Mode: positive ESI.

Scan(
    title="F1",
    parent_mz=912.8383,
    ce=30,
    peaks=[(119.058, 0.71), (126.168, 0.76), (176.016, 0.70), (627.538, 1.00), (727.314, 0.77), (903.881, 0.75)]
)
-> Best ion formula, uncertain: C59H110NO5+. This scan alone may not settle the call. Much of the strong signal is not assigned to this ion. Elutes at 1289 s.

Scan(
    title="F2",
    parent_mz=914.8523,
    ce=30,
    peaks=[(97.101, 0.49, "C7H13+"), (109.102, 0.76, "C8H13+"), (121.101, 0.34, "C9H13+"), (452.943, 0.32), (591.572, 1.00), (603.534, 0.98, "C39H71O4+"), (615.558, 0.92, "C40H73NO3+•"), (627.529, 0.41)]
)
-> Best ion formula, uncertain: C59H112NO5+. This scan alone may not settle the call. Elutes at 1289 s.

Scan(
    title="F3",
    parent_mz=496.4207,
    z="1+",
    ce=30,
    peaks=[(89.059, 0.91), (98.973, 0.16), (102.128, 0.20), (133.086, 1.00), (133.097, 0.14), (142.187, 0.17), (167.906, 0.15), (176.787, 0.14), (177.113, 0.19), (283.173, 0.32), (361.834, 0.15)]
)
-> Best ion formula, uncertain: C26H58NO7+. This spectrum alone may not be enough to confirm it. Elutes at 1289 s.

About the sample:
Sample origin: Caenorhabditis elegans
Mass spectrometer: Thermo Orbitrap ID-X Tribrid
Material: whole worms (day 1 adults)
Medium: NGM plates with OP50, 51 mM NaCl
Method: positive mode lipidomics, C18
Time: day 1 adult
Genotype: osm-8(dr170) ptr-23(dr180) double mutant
Sample: sample source: C.Elegans tissue
Dataset: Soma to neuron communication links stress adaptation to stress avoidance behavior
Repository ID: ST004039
